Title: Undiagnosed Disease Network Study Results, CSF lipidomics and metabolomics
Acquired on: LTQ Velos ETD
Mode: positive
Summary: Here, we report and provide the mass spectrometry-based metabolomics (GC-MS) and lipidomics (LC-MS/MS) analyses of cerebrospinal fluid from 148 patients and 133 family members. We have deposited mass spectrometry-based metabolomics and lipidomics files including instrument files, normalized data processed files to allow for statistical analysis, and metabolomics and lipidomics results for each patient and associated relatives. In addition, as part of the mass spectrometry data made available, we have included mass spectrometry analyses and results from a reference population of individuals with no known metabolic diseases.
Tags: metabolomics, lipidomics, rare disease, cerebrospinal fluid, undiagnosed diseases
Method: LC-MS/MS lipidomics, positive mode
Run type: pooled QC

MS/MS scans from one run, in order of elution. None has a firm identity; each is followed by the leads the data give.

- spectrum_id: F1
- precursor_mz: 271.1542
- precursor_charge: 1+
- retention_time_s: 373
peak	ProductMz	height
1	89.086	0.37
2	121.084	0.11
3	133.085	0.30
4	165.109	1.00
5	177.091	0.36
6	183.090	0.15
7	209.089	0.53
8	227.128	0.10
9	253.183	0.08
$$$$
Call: Composition C14H23O5+; not identified further. This scan alone may not settle the call. Some main peaks are unassigned, so the spectrum may be mixed.

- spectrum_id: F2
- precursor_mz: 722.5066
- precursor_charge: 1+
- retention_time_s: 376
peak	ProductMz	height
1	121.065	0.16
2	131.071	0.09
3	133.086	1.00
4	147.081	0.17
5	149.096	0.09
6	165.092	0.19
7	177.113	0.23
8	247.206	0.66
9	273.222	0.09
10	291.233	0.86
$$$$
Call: [M+NH4]+ of C37H68O12; a weak lead is CCCCCCCCCc1ccc(OCCOCCOCCOCCOCCOCCOCCOCCOCCOCCOCCO)cc1 or something close to it. Likely class: Phenol ethers.
Possible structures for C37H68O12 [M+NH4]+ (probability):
  CCCCCCCCCc1ccc(OCCOCCOCCOCCOCCOCCOCCOCCOCCOCCOCCO)cc1, p=39%
  CCCCCCC(C)(C)c1ccc(OCCOCCOCCOCCOCCOCCOCCOCCOCCOCCOCCO)cc1, p=5%
  CCC(C)CCC(CC)c1ccc(OCCOCCOCCOCCOCCOCCOCCOCCOCCOCCOCCO)cc1, p=5%
  CCCCCC(C)(CC)c1ccc(OCCOCCOCCOCCOCCOCCOCCOCCOCCOCCOCCO)cc1, p=4%
  none of these, p=47%
Assigned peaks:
  m/z 291.233 C19H31O2+
  m/z 273.222 C19H29O+
  m/z 247.206 C17H27O+
  m/z 177.113 C8H17O4+
  m/z 165.092 C10H13O2+
  m/z 149.096 C10H13O+
  m/z 147.081 C10H11O+
  m/z 133.086 C6H13O3+
  m/z 131.071 C6H11O3+
  m/z 121.065 C8H9O+

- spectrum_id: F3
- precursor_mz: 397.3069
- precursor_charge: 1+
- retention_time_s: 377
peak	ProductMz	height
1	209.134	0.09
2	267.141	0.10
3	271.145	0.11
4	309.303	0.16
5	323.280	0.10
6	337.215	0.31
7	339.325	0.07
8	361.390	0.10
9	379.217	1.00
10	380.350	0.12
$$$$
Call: Best ion formula, uncertain: C22H41N2O4+. Another ion of the same compound would help confirm this.

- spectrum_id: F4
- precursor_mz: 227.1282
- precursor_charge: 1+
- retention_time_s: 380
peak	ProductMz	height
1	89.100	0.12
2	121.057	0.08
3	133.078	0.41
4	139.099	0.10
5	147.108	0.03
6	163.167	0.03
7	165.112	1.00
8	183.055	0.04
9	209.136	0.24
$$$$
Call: Composition C12H19O4+; not identified further. This scan alone may not settle the call.

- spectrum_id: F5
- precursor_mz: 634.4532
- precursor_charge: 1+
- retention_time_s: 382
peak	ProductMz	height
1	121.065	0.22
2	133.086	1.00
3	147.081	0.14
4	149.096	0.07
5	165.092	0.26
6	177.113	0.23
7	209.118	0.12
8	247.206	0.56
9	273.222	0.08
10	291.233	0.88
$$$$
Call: Tentatively Nonoxynol-9, CCCCCCCCCc1ccc(OCCOCCOCCOCCOCCOCCOCCOCCOCCO)cc1 (C33H60O10, [M+NH4]+). Likely class: Phenol ethers.
Possible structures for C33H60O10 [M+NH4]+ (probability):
  Nonoxynol-9, CCCCCCCCCc1ccc(OCCOCCOCCOCCOCCOCCOCCOCCOCCO)cc1, p=52%
  CCC(C)CCC(CC)c1ccc(OCCOCCOCCOCCOCCOCCOCCOCCOCCO)cc1, p=7%
  CCC(C)CC(C)(CC)c1ccc(OCCOCCOCCOCCOCCOCCOCCOCCOCCO)cc1, p=6%
  CCCCCCC(C)(C)c1ccc(OCCOCCOCCOCCOCCOCCOCCOCCOCCO)cc1, p=5%
  none of these, p=30%
Assigned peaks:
  m/z 291.233 C19H31O2+
  m/z 273.222 C19H29O+
  m/z 247.206 C17H27O+
  m/z 209.118 C12H17O3+
  m/z 177.113 C8H17O4+
  m/z 165.092 C10H13O2+
  m/z 149.096 C10H13O+
  m/z 147.081 C10H11O+
  m/z 133.086 C6H13O3+
  m/z 121.065 C8H9O+

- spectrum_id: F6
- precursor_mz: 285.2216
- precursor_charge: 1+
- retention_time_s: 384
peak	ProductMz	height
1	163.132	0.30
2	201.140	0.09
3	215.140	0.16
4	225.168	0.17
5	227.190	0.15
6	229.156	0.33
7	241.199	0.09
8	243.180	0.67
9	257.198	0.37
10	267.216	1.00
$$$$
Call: Best ion formula, uncertain: C20H29O+.

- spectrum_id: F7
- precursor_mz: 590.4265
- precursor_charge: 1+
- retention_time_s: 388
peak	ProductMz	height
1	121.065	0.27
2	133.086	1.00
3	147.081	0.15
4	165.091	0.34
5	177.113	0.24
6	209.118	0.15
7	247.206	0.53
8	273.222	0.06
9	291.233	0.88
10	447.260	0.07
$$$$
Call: [M+NH4]+ of C31H56O9; a weak lead is CCCCCCCCCc1ccc(OCCOCCOCCOCCOCCOCCOCCOCCO)cc1 or something close to it.
Possible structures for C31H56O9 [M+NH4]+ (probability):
  CCCCCCCCCc1ccc(OCCOCCOCCOCCOCCOCCOCCOCCO)cc1, p=32%
  CCCCCCC(C)(C)c1ccc(OCCOCCOCCOCCOCCOCCOCCOCCO)cc1, p=6%
  CCC(C)CCC(CC)c1ccc(OCCOCCOCCOCCOCCOCCOCCOCCO)cc1, p=4%
  CCCCC(CCCC)c1ccc(OCCOCCOCCOCCOCCOCCOCCOCCO)cc1, p=4%
  CCCCCC(C)(CC)c1ccc(OCCOCCOCCOCCOCCOCCOCCOCCO)cc1, p=3%
  none of these, p=51%
Assigned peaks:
  m/z 447.260 C22H39O9+ (C9H21N lost)
  m/z 291.233 C19H31O2+
  m/z 273.222 C19H29O+
  m/z 247.206 C17H27O+
  m/z 209.118 C12H17O3+
  m/z 165.091 C10H13O2+
  m/z 147.081 C10H11O+
  m/z 121.065 C8H9O+

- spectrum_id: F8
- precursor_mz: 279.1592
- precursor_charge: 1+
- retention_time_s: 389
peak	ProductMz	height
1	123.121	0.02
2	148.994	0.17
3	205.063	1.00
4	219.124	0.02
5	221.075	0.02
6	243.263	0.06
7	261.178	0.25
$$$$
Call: Composition C16H23O4+; not identified further. This scan alone may not settle the call. Some main peaks are unassigned, so the spectrum may be mixed.

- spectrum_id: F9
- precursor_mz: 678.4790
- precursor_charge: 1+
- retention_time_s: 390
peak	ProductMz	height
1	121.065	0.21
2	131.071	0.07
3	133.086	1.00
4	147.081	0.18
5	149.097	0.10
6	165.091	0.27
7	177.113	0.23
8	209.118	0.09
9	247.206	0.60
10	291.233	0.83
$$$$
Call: [M+NH4]+ of C35H64O11; a weak lead is CCCCCCCCCc1ccc(OCCOCCOCCOCCOCCOCCOCCOCCOCCOCCO)cc1 or something close to it. Likely class: Phenol ethers.
Possible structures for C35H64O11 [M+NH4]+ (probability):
  CCCCCCCCCc1ccc(OCCOCCOCCOCCOCCOCCOCCOCCOCCOCCO)cc1, p=34%
  CC(C)CC(C)CC(C)c1ccc(OCCOCCOCCOCCOCCOCCOCCOCCOCCOCCO)cc1, p=6%
  CCC(C)CCC(CC)c1ccc(OCCOCCOCCOCCOCCOCCOCCOCCOCCOCCO)cc1, p=6%
  CCCCCCC(C)(C)c1ccc(OCCOCCOCCOCCOCCOCCOCCOCCOCCOCCO)cc1, p=4%
  CC(C)CCCCCCc1ccc(OCCOCCOCCOCCOCCOCCOCCOCCOCCOCCO)cc1, p=3%
  none of these, p=47%
Assigned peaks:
  m/z 291.233 C19H31O2+
  m/z 247.206 C17H27O+
  m/z 209.118 C12H17O3+
  m/z 177.113 C8H17O4+
  m/z 165.091 C10H13O2+
  m/z 149.097 C10H13O+
  m/z 147.081 C10H11O+
  m/z 133.086 C6H13O3+
  m/z 131.071 C6H11O3+
  m/z 121.065 C8H9O+

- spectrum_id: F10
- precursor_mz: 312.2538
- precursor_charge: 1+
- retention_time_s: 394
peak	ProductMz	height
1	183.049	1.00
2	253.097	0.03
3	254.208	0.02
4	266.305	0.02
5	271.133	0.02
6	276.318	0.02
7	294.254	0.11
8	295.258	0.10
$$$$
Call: Best ion formula, uncertain: C18H34NO3+. This scan alone may not settle the call. Some main peaks are unassigned, so the spectrum may be mixed.

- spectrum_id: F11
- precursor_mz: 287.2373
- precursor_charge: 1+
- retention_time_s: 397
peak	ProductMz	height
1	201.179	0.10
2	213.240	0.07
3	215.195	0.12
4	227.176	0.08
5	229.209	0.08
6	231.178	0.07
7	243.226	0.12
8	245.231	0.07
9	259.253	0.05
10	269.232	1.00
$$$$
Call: Best ion formula, uncertain: C20H31O+. This scan alone may not settle the call. Some main peaks are unassigned, so the spectrum may be mixed.

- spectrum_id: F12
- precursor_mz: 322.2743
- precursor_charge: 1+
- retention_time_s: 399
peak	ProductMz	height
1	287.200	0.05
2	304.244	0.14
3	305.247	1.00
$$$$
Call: Composition C20H36NO2+; not identified further.

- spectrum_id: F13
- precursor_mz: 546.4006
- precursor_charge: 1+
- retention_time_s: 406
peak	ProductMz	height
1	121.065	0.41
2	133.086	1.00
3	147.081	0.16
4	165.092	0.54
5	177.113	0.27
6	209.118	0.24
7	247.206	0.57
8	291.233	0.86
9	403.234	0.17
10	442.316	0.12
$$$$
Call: [M+NH4]+ of C29H52O8; a weak lead is CCCCCCCCCc1ccc(OCCOCCOCCOCCOCCOCCOCCO)cc1 or something close to it.
Possible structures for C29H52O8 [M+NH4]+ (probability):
  CCCCCCCCCc1ccc(OCCOCCOCCOCCOCCOCCOCCO)cc1, p=21%
  CCCCCCC(C)(C)c1ccc(OCCOCCOCCOCCOCCOCCOCCO)cc1, p=17%
  none of these, p=62%
Assigned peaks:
  m/z 403.234 C20H35O8+ (C9H21N lost)
  m/z 291.233 C19H31O2+
  m/z 247.206 C17H27O+
  m/z 209.118 C12H17O3+
  m/z 165.092 C10H13O2+
  m/z 147.081 C10H11O+
  m/z 121.065 C8H9O+

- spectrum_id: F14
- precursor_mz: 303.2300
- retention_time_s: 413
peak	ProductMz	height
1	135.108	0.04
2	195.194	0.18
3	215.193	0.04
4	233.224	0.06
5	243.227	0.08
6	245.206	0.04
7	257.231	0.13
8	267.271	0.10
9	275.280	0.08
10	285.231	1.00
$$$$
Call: Best ion formula, uncertain: C18H32NaO2+. This scan alone may not settle the call. Some main peaks are unassigned, so the spectrum may be mixed.

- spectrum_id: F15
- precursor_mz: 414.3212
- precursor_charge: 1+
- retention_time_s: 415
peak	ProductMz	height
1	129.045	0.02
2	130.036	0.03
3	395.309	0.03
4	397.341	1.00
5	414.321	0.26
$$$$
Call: Best ion formula, uncertain: C23H44NO5+. This scan alone may not settle the call. Some main peaks are unassigned, so the spectrum may be mixed.
